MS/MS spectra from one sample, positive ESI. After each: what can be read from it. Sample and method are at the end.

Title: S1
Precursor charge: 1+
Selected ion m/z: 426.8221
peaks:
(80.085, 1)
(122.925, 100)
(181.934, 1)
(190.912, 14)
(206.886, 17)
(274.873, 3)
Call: Likely inorganic or metal-containing ion. Confidence 0.80. RT 1.8 min.

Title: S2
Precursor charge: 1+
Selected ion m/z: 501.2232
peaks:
(137.060, 6) = C8H9O2+
(138.063, 5)
(337.810, 6)
(337.848, 7)
(337.975, 4)
(411.191, 10) = C23H27N2O5+ (C3H6O3 lost)
(441.202, 18) = C24H29N2O6+ (C2H4O2 lost)
(501.223, 100) = precursor
Call: Ion formula probably C26H33N2O8+. Confidence 0.54. RT 2.1 min.

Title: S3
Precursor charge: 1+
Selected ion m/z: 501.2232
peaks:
(76.924, 1)
(137.060, 2) = C8H9O2+
(236.032, 2)
(274.144, 1) = C16H20NO3+
(337.807, 3)
(337.843, 2)
(411.192, 13) = C23H27N2O5+ (C3H6O3 lost)
(441.202, 22) = C24H29N2O6+ (C2H4O2 lost)
(501.223, 100) = precursor
Call: Ion formula probably C26H33N2O8+. Confidence 0.54. RT 2.3 min.

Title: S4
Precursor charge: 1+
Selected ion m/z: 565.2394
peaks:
(70.986, 5)
(144.081, 8) = C10H10N+
(156.183, 5)
(160.076, 10) = C10H10NO+
(165.055, 11) = C9H9O3+
(265.099, 21)
(265.135, 20)
(283.110, 5)
(297.125, 17)
(299.140, 12) = C17H19N2O3+
(335.140, 13)
(337.807, 10)
(337.843, 8)
(338.002, 5)
(349.154, 10)
(353.151, 8)
(367.165, 75) = C21H23N2O4+
(385.177, 21) = C21H25N2O5+
(412.145, 5)
(432.449, 5)
(529.218, 100) = C27H33N2O9+ (2 H2O lost)
(547.227, 61)
Call: Ion formula probably C27H37N2O11+. Confidence 0.71. RT 2.1 min.

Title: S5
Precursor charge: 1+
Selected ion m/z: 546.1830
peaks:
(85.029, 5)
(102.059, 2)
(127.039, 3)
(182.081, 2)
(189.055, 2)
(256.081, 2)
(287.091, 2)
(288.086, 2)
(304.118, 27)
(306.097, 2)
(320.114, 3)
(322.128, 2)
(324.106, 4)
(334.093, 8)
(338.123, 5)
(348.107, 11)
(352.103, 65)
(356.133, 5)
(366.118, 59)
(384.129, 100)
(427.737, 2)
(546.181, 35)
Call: Candidate ion formulas, none certain: C24H36NO9S2+ (score 0.09, explains 94%). RT 2.2 min.

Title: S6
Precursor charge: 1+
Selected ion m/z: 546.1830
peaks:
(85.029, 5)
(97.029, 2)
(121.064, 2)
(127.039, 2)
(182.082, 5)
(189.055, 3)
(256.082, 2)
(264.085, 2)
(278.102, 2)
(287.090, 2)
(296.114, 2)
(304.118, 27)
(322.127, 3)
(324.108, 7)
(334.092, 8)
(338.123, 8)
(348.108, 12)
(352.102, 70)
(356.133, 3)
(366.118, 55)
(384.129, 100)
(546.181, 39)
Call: Candidate ion formulas, none certain: C23H32NO14+ (score 0.32, explains 86%). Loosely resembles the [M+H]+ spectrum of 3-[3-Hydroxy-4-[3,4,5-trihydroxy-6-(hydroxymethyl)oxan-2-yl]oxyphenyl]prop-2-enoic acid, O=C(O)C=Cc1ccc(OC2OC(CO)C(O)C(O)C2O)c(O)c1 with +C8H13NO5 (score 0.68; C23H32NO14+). RT 2.2 min.

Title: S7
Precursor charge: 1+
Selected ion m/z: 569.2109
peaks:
(109.851, 6)
(121.121, 6)
(203.053, 7) = C6H12NaO6+
(224.002, 6)
(291.111, 8) = C16H16N2NaO2+
(337.115, 10) = C17H18N2NaO4+
(337.864, 13)
(337.920, 8)
(347.342, 7)
(389.147, 62) = C21H22N2NaO4+
(569.209, 100) = precursor
Call: C27H34N2NaO10+; most likely C27H34N2O10 as [M+Na]+. No structure assigned. This ion alone may not settle the call. Confidence 0.80. RT 2.0 min.

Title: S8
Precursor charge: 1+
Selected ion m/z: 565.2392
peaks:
(106.908, 3)
(132.964, 3)
(144.081, 9) = C10H10N+
(160.075, 14) = C10H10NO+
(165.054, 9) = C9H9O3+
(166.131, 3)
(184.235, 3)
(185.108, 3)
(247.099, 3)
(265.099, 17)
(265.133, 21)
(297.123, 19) = C17H17N2O3+
(299.139, 6) = C17H19N2O3+
(335.139, 11)
(349.155, 9)
(353.151, 5)
(367.165, 67) = C21H23N2O4+
(385.175, 27)
(529.219, 100) = C27H33N2O9+ (2 H2O lost)
(547.229, 51) = C27H35N2O10+ (H2O lost)
(555.923, 3)
Call: Ion formula probably C27H37N2O11+. Confidence 0.71. RT 2.0 min.

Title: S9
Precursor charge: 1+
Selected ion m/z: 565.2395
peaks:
(97.122, 4)
(144.081, 7) = C10H10N+
(160.076, 9) = C10H10NO+
(165.054, 7) = C9H9O3+
(265.097, 15) = C16H13N2O2+
(265.133, 17) = C17H17N2O+
(283.107, 6) = C16H15N2O3+
(297.122, 20)
(299.138, 6) = C17H19N2O3+
(315.133, 5)
(335.138, 8)
(349.155, 8)
(353.151, 11) = C20H21N2O4+
(367.165, 81) = C21H23N2O4+
(385.177, 18) = C21H25N2O5+
(393.958, 4)
(529.219, 100) = C27H33N2O9+ (2 H2O lost)
(529.288, 4)
(547.229, 50) = C27H35N2O10+ (H2O lost)
Call: Ion formula probably C27H37N2O11+. Confidence 0.71. RT 2.1 min.

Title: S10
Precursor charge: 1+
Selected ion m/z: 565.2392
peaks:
(72.881, 4)
(134.867, 4)
(137.167, 5)
(144.080, 9) = C10H10N+
(160.076, 12) = C10H10NO+
(165.055, 7) = C9H9O3+
(238.109, 5)
(265.096, 11)
(265.134, 18) = C17H17N2O+
(281.045, 5) = C16H9O5+
(283.108, 7) = C16H15N2O3+
(297.123, 19) = C17H17N2O3+
(303.015, 19)
(319.938, 5)
(349.154, 7)
(353.151, 5) = C20H21N2O4+
(367.165, 65) = C21H23N2O4+
(385.179, 21) = C26H25O3+
(429.049, 6)
(529.219, 100) = C27H33N2O9+ (2 H2O lost)
(547.228, 49) = C27H35N2O10+ (H2O lost)
Call: Ion formula probably C27H37N2O11+. Confidence 0.71. RT 2.3 min.

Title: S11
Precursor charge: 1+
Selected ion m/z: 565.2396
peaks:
(84.010, 4)
(160.076, 12) = C10H10NO+
(165.055, 7) = C9H9O3+
(192.009, 4)
(209.940, 4)
(265.097, 15) = C16H13N2O2+
(265.133, 12) = C17H17N2O+
(297.124, 19) = C17H17N2O3+
(335.139, 12)
(353.148, 8)
(367.164, 72) = C21H23N2O4+
(367.210, 6)
(380.915, 4)
(385.174, 21) = C18H27NO8+•
(409.982, 5)
(496.292, 4)
(502.955, 4)
(529.219, 100) = C27H33N2O9+ (2 H2O lost)
(529.289, 3)
(547.229, 45) = C27H35N2O10+ (H2O lost)
Call: Ion formula probably C27H37N2O11+. Confidence 0.71. RT 2.2 min.

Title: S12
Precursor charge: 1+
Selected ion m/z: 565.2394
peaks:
(70.884, 3)
(70.888, 3)
(142.992, 4)
(144.081, 11) = C10H10N+
(160.076, 16) = C10H10NO+
(165.055, 12) = C9H9O3+
(168.872, 4)
(203.118, 5) = C12H15N2O+
(265.099, 16)
(265.132, 20) = C14H19NO4+•
(283.109, 6)
(297.124, 24) = C17H17N2O3+
(299.138, 4)
(335.140, 15)
(347.162, 4)
(349.155, 11)
(353.151, 8)
(367.165, 97) = C21H23N2O4+
(385.174, 17) = C18H27NO8+•
(507.154, 4)
(529.218, 100) = C27H33N2O9+ (2 H2O lost)
(547.228, 63) = C27H35N2O10+ (H2O lost)
Call: Ion formula probably C27H37N2O11+. Confidence 0.71. RT 2.1 min.

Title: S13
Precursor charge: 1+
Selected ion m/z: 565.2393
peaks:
(58.036, 3)
(101.021, 3)
(144.081, 12) = C10H10N+
(160.076, 11) = C10H10NO+
(165.055, 7) = C9H9O3+
(166.007, 3)
(182.165, 3)
(222.112, 4) = C12H16NO3+
(265.100, 13)
(265.133, 15)
(283.109, 5) = C16H15N2O3+
(285.125, 3)
(297.123, 23) = C17H17N2O3+
(299.140, 5) = C17H19N2O3+
(335.138, 12)
(349.157, 7)
(353.151, 7)
(367.165, 76) = C21H23N2O4+
(385.175, 22) = C21H25N2O5+
(410.403, 3)
(529.218, 100) = C27H33N2O9+ (2 H2O lost)
(547.229, 45) = C27H35N2O10+ (H2O lost)
Call: Ion formula probably C27H37N2O11+. Confidence 0.71. RT 2.1 min.

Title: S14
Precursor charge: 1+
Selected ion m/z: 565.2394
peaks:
(144.081, 9) = C10H10N+
(148.019, 3)
(160.076, 16) = C10H10NO+
(165.054, 10) = C9H9O3+
(185.108, 3)
(222.114, 3)
(238.109, 4)
(265.099, 18)
(265.133, 23) = C17H17N2O+
(267.271, 3)
(283.107, 4) = C16H15N2O3+
(285.123, 4) = C16H17N2O3+
(297.123, 23) = C17H17N2O3+
(299.139, 7) = C17H19N2O3+
(315.133, 4)
(335.138, 14)
(349.156, 10)
(353.149, 4)
(367.165, 85) = C21H23N2O4+
(385.176, 22) = C21H25N2O5+
(529.218, 100) = C27H33N2O9+ (2 H2O lost)
(547.229, 51) = C27H35N2O10+ (H2O lost)
Call: Ion formula probably C27H37N2O11+. Confidence 0.71. RT 2.0 min.

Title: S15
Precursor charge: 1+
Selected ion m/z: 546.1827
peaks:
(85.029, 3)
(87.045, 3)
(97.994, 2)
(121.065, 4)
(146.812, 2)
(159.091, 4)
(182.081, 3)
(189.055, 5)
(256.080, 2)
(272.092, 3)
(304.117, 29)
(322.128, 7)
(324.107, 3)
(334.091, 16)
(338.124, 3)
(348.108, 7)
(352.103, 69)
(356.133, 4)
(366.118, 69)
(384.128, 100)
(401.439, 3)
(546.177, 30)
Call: Candidate ion formulas, none certain: C24H36NO9S2+ (score 0.10, explains 90%). RT 2.0 min.

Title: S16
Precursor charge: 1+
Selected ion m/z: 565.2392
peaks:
(71.070, 4)
(101.107, 4) = C5H13N2+
(144.081, 10) = C10H10N+
(160.075, 11) = C10H10NO+
(265.098, 14) = C16H13N2O2+
(265.133, 15) = C17H17N2O+
(287.756, 5)
(297.124, 18) = C17H17N2O3+
(335.138, 12)
(349.157, 5)
(353.146, 5)
(367.166, 86) = C21H23N2O4+
(385.174, 25) = C18H27NO8+•
(462.361, 6)
(500.472, 6)
(529.219, 100) = C27H33N2O9+ (2 H2O lost)
(547.228, 60) = C27H35N2O10+ (H2O lost)
Call: Ion formula probably C27H37N2O11+. Confidence 0.71. RT 2.3 min.

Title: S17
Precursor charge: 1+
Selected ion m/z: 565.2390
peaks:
(55.932, 4)
(61.019, 4)
(98.957, 4)
(144.082, 12) = C10H10N+
(160.076, 10) = C10H10NO+
(165.054, 8) = C9H9O3+
(259.133, 5) = C16H19O3+
(265.098, 22) = C16H13N2O2+
(265.135, 15)
(283.107, 4)
(297.125, 18)
(299.139, 9) = C17H19N2O3+
(335.140, 12)
(337.839, 7)
(337.874, 6)
(353.150, 6) = C20H21N2O4+
(367.165, 81) = C21H23N2O4+
(385.177, 22) = C21H25N2O5+
(466.330, 5)
(529.217, 100) = C27H33N2O9+ (2 H2O lost)
(547.228, 62) = C27H35N2O10+ (H2O lost)
Call: Ion formula probably C27H37N2O11+. Confidence 0.71. RT 2.0 min.

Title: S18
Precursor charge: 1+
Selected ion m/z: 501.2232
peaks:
(51.940, 2)
(100.099, 3)
(137.059, 4) = C8H9O2+
(278.293, 3)
(284.136, 3)
(337.808, 5)
(337.845, 5)
(411.192, 11) = C23H27N2O5+ (C3H6O3 lost)
(411.813, 4)
(441.202, 22) = C24H29N2O6+ (C2H4O2 lost)
(501.223, 100) = precursor
Call: Ion formula probably C26H33N2O8+. Confidence 0.54. RT 2.1 min.

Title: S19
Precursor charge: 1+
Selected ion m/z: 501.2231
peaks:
(137.060, 3) = C8H9O2+
(290.244, 2)
(337.821, 3)
(337.856, 3)
(411.191, 11) = C23H27N2O5+ (C3H6O3 lost)
(435.441, 2)
(441.202, 21) = C24H29N2O6+ (C2H4O2 lost)
(447.530, 2)
(501.223, 100) = precursor
Call: Ion formula probably C26H33N2O8+. Confidence 0.54. RT 2.3 min.

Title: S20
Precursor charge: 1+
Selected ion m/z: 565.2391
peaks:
(127.020, 5)
(144.080, 8) = C10H10N+
(160.076, 14) = C10H10NO+
(165.055, 9) = C9H9O3+
(185.108, 5) = C12H13N2+
(265.097, 20) = C16H13N2O2+
(265.133, 16) = C17H17N2O+
(269.129, 5) = C16H17N2O2+
(297.123, 22) = C17H17N2O3+
(320.905, 5)
(335.141, 7)
(335.231, 5)
(349.155, 7)
(353.147, 10)
(367.165, 66) = C21H23N2O4+
(385.175, 22)
(385.260, 5)
(529.217, 100) = C27H33N2O9+ (2 H2O lost)
(547.227, 51)
Call: Ion formula probably C27H37N2O11+. Confidence 0.71. RT 2.3 min.

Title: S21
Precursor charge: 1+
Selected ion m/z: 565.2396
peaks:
(106.065, 5) = C7H8N+
(144.081, 9) = C10H10N+
(160.076, 14) = C10H10NO+
(161.881, 5)
(165.055, 12) = C9H9O3+
(190.990, 5)
(238.234, 5)
(265.098, 15) = C16H13N2O2+
(265.133, 20) = C17H17N2O+
(283.106, 5)
(297.123, 24) = C17H17N2O3+
(299.139, 14) = C17H19N2O3+
(335.140, 11)
(347.659, 5)
(353.151, 7) = C20H21N2O4+
(367.164, 78) = C21H23N2O4+
(385.175, 19) = C21H25N2O5+
(416.210, 5)
(467.241, 5)
(504.802, 5)
(529.219, 100) = C27H33N2O9+ (2 H2O lost)
(547.229, 50) = C27H35N2O10+ (H2O lost)
Call: Ion formula probably C27H37N2O11+. Confidence 0.71. RT 2.1 min.

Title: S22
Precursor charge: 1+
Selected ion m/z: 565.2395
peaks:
(71.097, 3)
(78.903, 3)
(85.029, 3)
(144.081, 8) = C10H10N+
(160.076, 12) = C10H10NO+
(165.054, 9) = C9H9O3+
(215.001, 3)
(231.129, 4)
(265.098, 20) = C16H13N2O2+
(265.133, 14) = C17H17N2O+
(283.107, 6)
(297.123, 22) = C17H17N2O3+
(299.139, 9) = C17H19N2O3+
(313.001, 4)
(335.138, 13)
(349.154, 7)
(353.149, 6) = C20H21N2O4+
(367.165, 82) = C21H23N2O4+
(385.176, 23) = C21H25N2O5+
(529.218, 100) = C27H33N2O9+ (2 H2O lost)
(547.229, 48) = C27H35N2O10+ (H2O lost)
Call: Ion formula probably C27H37N2O11+. Confidence 0.71. RT 2.1 min.

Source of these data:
Organism: Phyla scaberrima
Mass spectrometer: Orbitrap Fusion
Sample: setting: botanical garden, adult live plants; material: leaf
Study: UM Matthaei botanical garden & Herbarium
